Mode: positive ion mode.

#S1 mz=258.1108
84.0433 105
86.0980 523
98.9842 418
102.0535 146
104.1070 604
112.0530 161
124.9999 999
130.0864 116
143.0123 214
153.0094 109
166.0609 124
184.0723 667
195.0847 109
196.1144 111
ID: The ion is C8H21NO6P+. tR 0.3 min.

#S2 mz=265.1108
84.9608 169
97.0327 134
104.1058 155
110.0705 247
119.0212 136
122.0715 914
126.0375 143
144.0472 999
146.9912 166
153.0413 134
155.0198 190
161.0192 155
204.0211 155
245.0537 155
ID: Ion formula probably C12H17N4OS+. tR 0.3 min.

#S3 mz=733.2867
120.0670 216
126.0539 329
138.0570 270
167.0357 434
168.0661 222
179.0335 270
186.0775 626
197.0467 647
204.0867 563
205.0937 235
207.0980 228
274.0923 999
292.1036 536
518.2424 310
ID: Ion formula probably C28H49N2O20+. (p = 0.55). tR 0.8 min.
Peak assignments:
518.2424 C27H36NO9+
292.1036 C11H18NO8+
274.0923 C11H16NO7+
207.0980 C7H15N2O5+
204.0867 C8H14NO5+
197.0467 C12H7NO2+•
186.0775 C8H12NO4+
179.0335 C9H7O4+
168.0661 C8H10NO3+

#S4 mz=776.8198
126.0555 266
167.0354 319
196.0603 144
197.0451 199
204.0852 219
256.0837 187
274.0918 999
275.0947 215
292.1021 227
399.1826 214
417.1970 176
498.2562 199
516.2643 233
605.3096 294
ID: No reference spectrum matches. Formula: undetermined. Low-mass fragments fit 126.0555 C6H8NO2+. tR 0.9 min.

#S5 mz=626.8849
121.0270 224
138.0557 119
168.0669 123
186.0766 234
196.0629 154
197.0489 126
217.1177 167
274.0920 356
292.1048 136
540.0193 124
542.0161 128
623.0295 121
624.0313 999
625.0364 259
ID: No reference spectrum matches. Formula: undetermined. Low-mass fragments fit 138.0557 C7H8NO2+. tR 1.0 min.

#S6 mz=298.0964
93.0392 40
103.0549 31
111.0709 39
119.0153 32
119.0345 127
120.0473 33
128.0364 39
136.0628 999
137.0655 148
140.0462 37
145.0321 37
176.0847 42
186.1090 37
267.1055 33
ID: Likely 5'-methylthioadenosine, CSCC1OC(n2cnc3c(N)ncnc32)C(O)C1O (C11H15N5O3S, [M+H]+). (p = 0.71). tR 1.3 min.
Peak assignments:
136.0628 C5H6N5+ protonated adenine
119.0345 C5H3N4+
Candidates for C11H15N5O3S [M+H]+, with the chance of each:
5'-methylthioadenosine, CSCC1OC(n2cnc3c(N)ncnc32)C(O)C1O, p=71%
something else, p=29%

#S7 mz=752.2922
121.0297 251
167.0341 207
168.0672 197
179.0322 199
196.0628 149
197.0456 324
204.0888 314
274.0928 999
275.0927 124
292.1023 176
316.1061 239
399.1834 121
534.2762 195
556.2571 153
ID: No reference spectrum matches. Formula: undetermined. tR 1.6 min.

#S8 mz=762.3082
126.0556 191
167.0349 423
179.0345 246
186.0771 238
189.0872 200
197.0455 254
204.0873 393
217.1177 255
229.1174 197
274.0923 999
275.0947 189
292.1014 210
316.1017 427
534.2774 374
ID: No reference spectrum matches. Formula: undetermined. Low-mass fragments fit 126.0556 C6H8NO2+. tR 1.7 min.

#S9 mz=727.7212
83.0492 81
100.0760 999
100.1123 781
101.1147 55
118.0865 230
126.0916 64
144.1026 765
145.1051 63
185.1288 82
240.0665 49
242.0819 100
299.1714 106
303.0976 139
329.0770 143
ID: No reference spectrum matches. Formula: undetermined. Low-mass fragments fit 144.1026 C7H14NO2+, 118.0865 C5H12NO2+, 100.1123 C6H14N+, 100.0760 C5H10NO+. tR 1.7 min.

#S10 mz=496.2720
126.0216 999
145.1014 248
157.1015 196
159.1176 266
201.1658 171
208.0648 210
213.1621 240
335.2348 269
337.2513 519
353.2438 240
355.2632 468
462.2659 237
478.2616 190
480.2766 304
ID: Ion formula probably C26H42NO6S+. Class: Steroids and steroid derivatives. (p = 0.88). tR 2.3 min.
Peak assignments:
478.2616 C26H40NO5S+ (H2O lost)
355.2632 C24H35O2+
208.0648 C7H14NO4S+
159.1176 C12H15+
157.1015 C12H13+
145.1014 C11H13+
126.0216 C2H8NO3S+

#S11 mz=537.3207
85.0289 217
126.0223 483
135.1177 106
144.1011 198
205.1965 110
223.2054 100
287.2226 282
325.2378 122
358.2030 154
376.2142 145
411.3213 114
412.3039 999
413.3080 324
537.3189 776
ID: Likely formula C25H48N2O8S ([M+H]+, ion C25H49N2O8S+). Class: Fatty Acyls. (p = 0.93). tR 2.3 min.
Peak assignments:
537.3189 C25H49N2O8S+ precursor
411.3213 C23H43N2O4+
376.2142 C18H34NO5S+
325.2378 C19H33O4+
287.2226 C16H31O4+
223.2054 C15H27O+
205.1965 C15H25+
135.1177 C10H15+
126.0223 C2H8NO3S+
85.0289 C4H5O2+
Candidates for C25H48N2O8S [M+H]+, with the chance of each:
C[N+](C)(C)CC(CC(=O)[O-])OC(=O)CCCCCCCCCCCCCCC(=O)NCCS(=O)(=O)O (in silico), p=22%
something else, p=78%

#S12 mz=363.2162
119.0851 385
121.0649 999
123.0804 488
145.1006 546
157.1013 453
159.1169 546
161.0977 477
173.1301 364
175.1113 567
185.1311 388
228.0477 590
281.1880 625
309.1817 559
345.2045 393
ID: The ion is C21H31O5+. tR 2.3 min.

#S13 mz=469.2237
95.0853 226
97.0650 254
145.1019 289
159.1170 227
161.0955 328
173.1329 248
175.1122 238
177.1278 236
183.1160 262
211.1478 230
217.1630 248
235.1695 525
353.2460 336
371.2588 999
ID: Likely formula C24H36O7S ([M+H]+, ion C24H37O7S+). Class: Steroids and steroid derivatives. (p = 0.84). tR 2.5 min.
Peak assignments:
371.2588 C24H35O3+ (H2O4S lost)
235.1695 C15H23O2+
217.1630 C12H25OS+
211.1478 C16H19+
177.1278 C12H17O+
175.1122 C12H15O+
173.1329 C13H17+
161.0955 C11H13O+
159.1170 C12H15+
145.1019 C11H13+
97.0650 C6H9O+
95.0853 C7H11+

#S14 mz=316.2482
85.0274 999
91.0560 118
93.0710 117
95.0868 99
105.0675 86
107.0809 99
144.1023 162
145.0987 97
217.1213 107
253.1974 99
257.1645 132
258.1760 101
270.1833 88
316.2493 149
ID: Ion formula probably C17H34NO4+. tR 2.5 min.

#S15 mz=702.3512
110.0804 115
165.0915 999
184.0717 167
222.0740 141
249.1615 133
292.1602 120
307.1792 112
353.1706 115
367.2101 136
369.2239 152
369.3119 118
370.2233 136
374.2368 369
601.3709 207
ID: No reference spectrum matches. Ranked ion formulas (unconfirmed): C41H47F3N3O4+, score 0.89. The first would be C41H46F3N3O4 as [M+H]+. Under C41H47F3N3O4+: main product ions: 184.0717 C7H10N3O3+, 165.0915 C10H13O2+. tR 2.7 min.

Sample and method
Source: Mus musculus
Instrument: impact
Genotype: ApoE knockout
Material: feces
Title: ApoE-Knockout Mice Hypoxia Antibiotics
Tags: Fecal, Mouse, Hypoxia
